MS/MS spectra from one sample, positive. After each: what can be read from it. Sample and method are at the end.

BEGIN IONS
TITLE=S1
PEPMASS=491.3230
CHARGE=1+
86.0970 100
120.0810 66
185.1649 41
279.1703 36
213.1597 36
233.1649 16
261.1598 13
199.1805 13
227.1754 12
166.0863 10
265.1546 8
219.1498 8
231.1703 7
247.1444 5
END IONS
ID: Assigned ions: 279.1703 C15H23N2O3+, 185.1649 C10H21N2O+, 86.0970 C5H12N+. [M+H]+ of C26H42N4O5; a weak lead is CC(C)CC(N)C(=O)NC(CC(C)C)C(=O)NC(C(=O)NC(Cc1ccccc1)C(=O)O)C(C)C or something close to it. Class: Polypeptides. It comes off at 6.0 min.

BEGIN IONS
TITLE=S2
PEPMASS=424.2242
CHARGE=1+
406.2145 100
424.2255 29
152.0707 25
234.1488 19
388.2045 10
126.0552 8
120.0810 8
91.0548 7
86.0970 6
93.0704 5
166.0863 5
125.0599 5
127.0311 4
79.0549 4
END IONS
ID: Mass differences fit H2O to 406.2145. Assigned ions: 406.2145 C23H33ClNO3+, 234.1488 C14H20NO2+, 152.0707 C8H10NO2+. Likely formula C23H34ClNO4 ([M+H]+, ion C23H35ClNO4+). It comes off at 6.0 min.

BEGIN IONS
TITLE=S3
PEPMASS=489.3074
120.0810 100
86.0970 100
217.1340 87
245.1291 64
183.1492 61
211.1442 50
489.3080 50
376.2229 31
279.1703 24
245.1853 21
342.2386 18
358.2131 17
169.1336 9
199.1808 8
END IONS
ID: Likely formula C26H40N4O5 ([M+H]+, ion C26H41N4O5+). Class: Polypeptides. This scan alone may not settle the call. It comes off at 6.0 min.

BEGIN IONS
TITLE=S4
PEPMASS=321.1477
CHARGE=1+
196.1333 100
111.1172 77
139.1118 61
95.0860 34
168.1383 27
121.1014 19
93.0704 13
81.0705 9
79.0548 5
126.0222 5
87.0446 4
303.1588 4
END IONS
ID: Assigned ions: 196.1333 C11H18NO2+, 139.1118 C9H15O+, 111.1172 C8H15+. Tentative composition C13H25N2O5S+. Class: Carboxylic acids and derivatives. It comes off at 6.1 min.
Chance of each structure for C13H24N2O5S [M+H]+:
  14% CCCCCCC=CC(=O)NCC(=O)NCCS(=O)(=O)O (in silico)
  86% other

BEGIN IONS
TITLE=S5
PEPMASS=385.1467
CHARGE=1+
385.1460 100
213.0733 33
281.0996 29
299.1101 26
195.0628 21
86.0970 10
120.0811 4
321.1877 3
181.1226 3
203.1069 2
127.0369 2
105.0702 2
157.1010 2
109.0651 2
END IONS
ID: Fragments with one fitting formula: 157.1010 C12H13+, 109.0651 C7H9O+, 105.0702 C8H9+, 86.0970 C5H12N+. It comes off at 6.1 min.

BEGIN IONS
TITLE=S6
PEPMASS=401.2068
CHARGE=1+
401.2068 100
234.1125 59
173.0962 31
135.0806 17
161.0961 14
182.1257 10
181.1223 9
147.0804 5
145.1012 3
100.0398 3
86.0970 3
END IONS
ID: Likely formula C22H28N2O5 ([M+H]+, ion C22H29N2O5+). This scan alone may not settle the call. It comes off at 6.2 min.
Chance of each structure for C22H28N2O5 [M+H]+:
  16% CC(Cc1ccc(OCC2CNC(=O)O2)cc1)NCC(O)COc1ccccc1 (in silico)
  84% other

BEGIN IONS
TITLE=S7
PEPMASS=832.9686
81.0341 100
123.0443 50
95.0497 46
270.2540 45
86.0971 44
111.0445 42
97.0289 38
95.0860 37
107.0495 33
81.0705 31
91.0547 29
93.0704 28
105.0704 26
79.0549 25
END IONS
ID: Fragments with one fitting formula: 123.0443 C7H7O2+, 111.0445 C6H7O2+, 97.0289 C5H5O2+, 95.0860 C7H11+, 95.0497 C6H7O+. It comes off at 6.2 min.

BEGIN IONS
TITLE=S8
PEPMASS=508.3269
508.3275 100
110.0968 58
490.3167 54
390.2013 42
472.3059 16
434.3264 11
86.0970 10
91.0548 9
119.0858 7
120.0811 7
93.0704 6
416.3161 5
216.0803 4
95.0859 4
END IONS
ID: Mass differences fit H2O to 490.3167, 2 H2O to 472.3059. Peaks explained: 490.3167 C28H44NO6+, 472.3059 C28H42NO5+, 110.0968 C7H12N+. Likely formula C28H45NO7 ([M+H]+, ion C28H46NO7+). It comes off at 6.2 min.

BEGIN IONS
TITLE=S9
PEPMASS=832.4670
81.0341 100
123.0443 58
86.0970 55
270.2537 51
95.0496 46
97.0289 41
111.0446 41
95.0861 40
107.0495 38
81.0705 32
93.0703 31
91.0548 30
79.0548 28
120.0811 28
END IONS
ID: Fragments with one fitting formula: 123.0443 C7H7O2+, 97.0289 C5H5O2+, 95.0496 C6H7O+, 86.0970 C5H12N+, 81.0341 C5H5O+. It comes off at 6.2 min.

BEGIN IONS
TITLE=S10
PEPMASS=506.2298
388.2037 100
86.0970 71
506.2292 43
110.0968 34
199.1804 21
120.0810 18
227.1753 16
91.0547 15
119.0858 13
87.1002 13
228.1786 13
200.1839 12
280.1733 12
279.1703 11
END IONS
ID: Fragments with one fitting formula: 119.0858 C9H11+, 110.0968 C7H12N+, 91.0547 C7H7+, 86.0970 C5H12N+. It comes off at 6.3 min.

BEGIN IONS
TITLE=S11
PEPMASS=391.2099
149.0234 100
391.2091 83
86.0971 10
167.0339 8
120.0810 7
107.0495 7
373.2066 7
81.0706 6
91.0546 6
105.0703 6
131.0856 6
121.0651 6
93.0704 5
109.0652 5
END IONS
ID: Fragments with one fitting formula: 167.0339 C8H7O4+, 131.0856 C10H11+, 107.0495 C7H7O+, 105.0703 C8H9+, 91.0546 C7H7+. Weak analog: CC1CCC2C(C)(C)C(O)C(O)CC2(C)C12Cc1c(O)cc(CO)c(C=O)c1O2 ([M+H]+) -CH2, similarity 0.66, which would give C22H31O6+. It comes off at 6.3 min.

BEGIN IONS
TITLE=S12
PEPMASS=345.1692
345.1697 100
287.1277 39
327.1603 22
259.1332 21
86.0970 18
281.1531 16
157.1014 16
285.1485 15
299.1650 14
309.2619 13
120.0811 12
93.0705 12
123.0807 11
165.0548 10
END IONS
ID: Mass differences fit H2O to 327.1603, CH2O2 to 299.1650, C2H4O2 to 285.1485, CH2O2 + H2O to 281.1531. Fragments with one fitting formula: 157.1014 C12H13+, 123.0807 C8H11O+, 86.0970 C5H12N+. It comes off at 6.3 min.

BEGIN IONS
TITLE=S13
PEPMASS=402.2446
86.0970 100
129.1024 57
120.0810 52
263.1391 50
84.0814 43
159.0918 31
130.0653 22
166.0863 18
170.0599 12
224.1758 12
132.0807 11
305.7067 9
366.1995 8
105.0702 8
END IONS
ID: Fragments with one fitting formula: 159.0918 C10H11N2+, 132.0807 C9H10N+, 130.0653 C9H8N+, 86.0970 C5H12N+, 84.0814 C5H10N+. It comes off at 6.4 min.

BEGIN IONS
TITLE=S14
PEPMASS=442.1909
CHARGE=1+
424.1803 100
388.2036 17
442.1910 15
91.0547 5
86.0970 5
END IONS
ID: Mass differences fit H2O to 424.1803. Fragments with one fitting formula: 91.0547 C7H7+. Formula candidates: C23H34Cl2NO3+ (97% of fragment height). It comes off at 6.4 min.

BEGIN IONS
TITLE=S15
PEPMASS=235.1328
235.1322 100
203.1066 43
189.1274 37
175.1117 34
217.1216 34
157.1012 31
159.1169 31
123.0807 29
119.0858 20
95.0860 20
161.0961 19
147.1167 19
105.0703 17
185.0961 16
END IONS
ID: Mass differences fit H2O to 217.1216, CH4O to 203.1066, CH2O2 to 189.1274, C2H4O2 to 175.1117. Fragments with one fitting formula: 159.1169 C12H15+, 157.1012 C12H13+, 123.0807 C8H11O+, 119.0858 C9H11+, 95.0860 C7H11+. It comes off at 6.4 min.

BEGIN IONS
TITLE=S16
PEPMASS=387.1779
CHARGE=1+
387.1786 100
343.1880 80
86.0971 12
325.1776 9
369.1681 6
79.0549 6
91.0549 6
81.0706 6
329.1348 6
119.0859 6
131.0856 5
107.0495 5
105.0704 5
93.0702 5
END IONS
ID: Mass differences fit CO2 to 343.1880. Fragments with one fitting formula: 131.0856 C10H11+, 119.0859 C9H11+, 107.0495 C7H7O+, 105.0704 C8H9+, 86.0971 C5H12N+. It comes off at 6.4 min.

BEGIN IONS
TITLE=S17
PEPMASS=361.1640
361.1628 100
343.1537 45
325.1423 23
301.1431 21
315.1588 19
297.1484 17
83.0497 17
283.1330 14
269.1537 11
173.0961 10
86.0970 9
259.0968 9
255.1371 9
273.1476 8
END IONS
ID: Mass differences fit H2O to 343.1537, CH2O2 to 315.1588, C2H4O2 to 301.1431, CH2O2 + H2O to 297.1484. Fragments with one fitting formula: 86.0970 C5H12N+, 83.0497 C5H7O+. It comes off at 6.4 min.

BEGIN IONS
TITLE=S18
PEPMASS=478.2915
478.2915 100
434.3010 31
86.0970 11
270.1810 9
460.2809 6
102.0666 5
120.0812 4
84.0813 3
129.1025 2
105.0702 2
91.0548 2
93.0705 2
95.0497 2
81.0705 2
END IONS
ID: Mass differences fit H2O to 460.2809. Fragments with one fitting formula: 105.0702 C8H9+, 102.0666 C3H8N3O+, 91.0548 C7H7+, 86.0970 C5H12N+, 84.0813 C5H10N+. Formula candidates: C25H40N3O6+ (97% of fragment height). It comes off at 6.4 min.

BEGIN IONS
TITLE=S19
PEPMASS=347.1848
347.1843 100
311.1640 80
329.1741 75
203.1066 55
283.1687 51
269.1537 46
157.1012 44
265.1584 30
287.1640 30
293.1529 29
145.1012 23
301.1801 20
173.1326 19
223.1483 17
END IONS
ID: Mass differences fit H2O to 329.1741, 2 H2O to 311.1640, C2H4O2 to 287.1640, CH2O2 + H2O to 283.1687. Fragments with one fitting formula: 173.1326 C13H17+, 157.1012 C12H13+, 145.1012 C11H13+. It comes off at 6.4 min.

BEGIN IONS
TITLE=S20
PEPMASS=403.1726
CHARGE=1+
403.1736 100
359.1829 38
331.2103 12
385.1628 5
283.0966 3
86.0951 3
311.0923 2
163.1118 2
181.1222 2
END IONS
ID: Mass differences fit H2O to 385.1628, CO2 to 359.1829. Fragments: 385.1628 C20H26NaO6+, 359.1829 C19H28NaO5+, 283.0966 C17H15O4+, 163.1118 C11H15O+. Likely formula C20H28O7 ([M+Na]+, ion C20H28NaO7+). It comes off at 6.4 min.

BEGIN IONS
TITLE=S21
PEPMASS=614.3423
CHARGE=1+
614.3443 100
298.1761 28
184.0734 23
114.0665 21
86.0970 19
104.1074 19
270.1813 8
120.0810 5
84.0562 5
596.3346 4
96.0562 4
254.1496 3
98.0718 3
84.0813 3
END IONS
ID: Fragments with one fitting formula: 114.0665 C4H8N3O+, 104.1074 C5H14NO+, 96.0562 C4H6N3+, 86.0970 C5H12N+, 84.0562 C3H6N3+. Formula candidates: C33H48N3O8+ (91% of fragment height). It comes off at 6.4 min.

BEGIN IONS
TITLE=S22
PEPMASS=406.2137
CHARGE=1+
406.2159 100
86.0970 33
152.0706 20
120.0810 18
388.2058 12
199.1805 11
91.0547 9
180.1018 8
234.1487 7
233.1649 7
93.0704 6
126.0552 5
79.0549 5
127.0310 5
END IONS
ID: Fragments with one fitting formula: 152.0706 C8H10NO2+, 126.0552 C6H8NO2+, 93.0704 C7H9+, 91.0547 C7H7+, 86.0970 C5H12N+. Formula candidates: C21H29FN3O4+ (79% of fragment height). It comes off at 6.5 min.

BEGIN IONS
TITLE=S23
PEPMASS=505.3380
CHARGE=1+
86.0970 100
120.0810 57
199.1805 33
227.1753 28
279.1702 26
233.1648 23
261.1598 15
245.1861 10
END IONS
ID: Main product ions: 279.1702 C15H23N2O3+, 227.1753 C12H23N2O2+, 199.1805 C11H23N2O+, 86.0970 C5H12N+. [M+H]+ of C27H44N4O5; a weak lead is CC(C)CC(N)C(=O)NC(CC(C)C)C(=O)NC(CC(C)C)C(=O)NC(Cc1ccccc1)C(=O)O or something close to it. Class: Polypeptides. It comes off at 6.5 min.
Chance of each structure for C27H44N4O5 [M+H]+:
  16% CC(C)CC(N)C(=O)NC(CC(C)C)C(=O)NC(CC(C)C)C(=O)NC(Cc1ccccc1)C(=O)O
  6% CCC(C)C(N)C(=O)NC(C(=O)NC(C(=O)NC(Cc1ccccc1)C(=O)O)C(C)CC)C(C)CC
  78% other

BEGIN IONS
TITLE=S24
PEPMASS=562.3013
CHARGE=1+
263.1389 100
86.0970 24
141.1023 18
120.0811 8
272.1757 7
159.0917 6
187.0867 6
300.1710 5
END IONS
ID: Assigned ions: 263.1389 C14H19N2O3+, 141.1023 C7H13N2O+, 86.0970 C5H12N+. [M+H]+ of C31H39N5O5; a weak lead is CC(C)CC(N)C(=O)NC(Cc1c[nH]c2ccccc12)C(=O)N1CCCC1C(=O)NC(Cc1ccccc1)C(=O)O or something close to it. It comes off at 6.5 min.
Chance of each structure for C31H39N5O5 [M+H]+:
  28% CC(C)CC(N)C(=O)NC(Cc1c[nH]c2ccccc12)C(=O)N1CCCC1C(=O)NC(Cc1ccccc1)C(=O)O
  4% CCC(C)C(N)C(=O)NC(Cc1c[nH]c2ccccc12)C(=O)N1CCCC1C(=O)NC(Cc1ccccc1)C(=O)O (in silico)
  68% other

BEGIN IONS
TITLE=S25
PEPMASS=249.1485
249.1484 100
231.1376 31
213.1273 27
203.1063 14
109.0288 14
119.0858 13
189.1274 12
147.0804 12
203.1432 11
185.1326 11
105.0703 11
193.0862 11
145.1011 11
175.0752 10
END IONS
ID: Mass differences fit H2O to 231.1376, 2 H2O to 213.1273, C2H6O to 203.1063, C2H4O2 to 189.1274. Peaks explained: 231.1376 C15H19O2+, 213.1273 C15H17O+, 203.1063 C13H15O2+. Likely formula C15H20O3 ([M+H]+, ion C15H21O3+). It comes off at 6.6 min.

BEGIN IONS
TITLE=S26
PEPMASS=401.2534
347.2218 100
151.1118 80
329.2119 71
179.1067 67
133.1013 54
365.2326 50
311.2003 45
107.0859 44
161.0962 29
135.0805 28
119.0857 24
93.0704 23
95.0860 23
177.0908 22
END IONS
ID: Mass differences fit 2 H2O to 365.2326, 3 H2O to 347.2218. Fragments with one fitting formula: 151.1118 C10H15O+, 135.0805 C9H11O+, 133.1013 C10H13+, 119.0857 C9H11+, 107.0859 C8H11+. It comes off at 6.6 min.

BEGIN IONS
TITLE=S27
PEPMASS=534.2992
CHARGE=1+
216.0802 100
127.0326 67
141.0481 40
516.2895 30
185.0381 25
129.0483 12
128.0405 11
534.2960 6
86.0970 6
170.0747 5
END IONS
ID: Mass differences fit H2O to 516.2895. Fragments with one fitting formula: 86.0970 C5H12N+. Formula candidates: C28H44N3O5S+ (98% of fragment height). The first would be C28H43N3O5S as [M+H]+. It comes off at 6.6 min.

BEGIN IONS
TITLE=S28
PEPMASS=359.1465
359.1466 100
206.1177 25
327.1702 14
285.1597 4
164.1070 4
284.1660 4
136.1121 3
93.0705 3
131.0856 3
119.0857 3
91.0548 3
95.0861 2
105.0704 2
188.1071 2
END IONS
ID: Composition C18H24NaO6+; not identified further. This ion alone may not settle the call. It comes off at 6.7 min.

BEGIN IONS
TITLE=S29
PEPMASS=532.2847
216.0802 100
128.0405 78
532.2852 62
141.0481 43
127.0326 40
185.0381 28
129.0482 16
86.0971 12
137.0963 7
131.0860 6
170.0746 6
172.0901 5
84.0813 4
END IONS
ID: Fragments with one fitting formula: 137.0963 C9H13O+, 131.0860 C10H11+, 86.0971 C5H12N+. It comes off at 6.7 min.

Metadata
Organism listed for the study: Lingulodinium
MS platform: Q Exactive
Setting: coastal pier, red tide bloom
Material: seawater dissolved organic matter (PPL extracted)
Method: positive mode
Data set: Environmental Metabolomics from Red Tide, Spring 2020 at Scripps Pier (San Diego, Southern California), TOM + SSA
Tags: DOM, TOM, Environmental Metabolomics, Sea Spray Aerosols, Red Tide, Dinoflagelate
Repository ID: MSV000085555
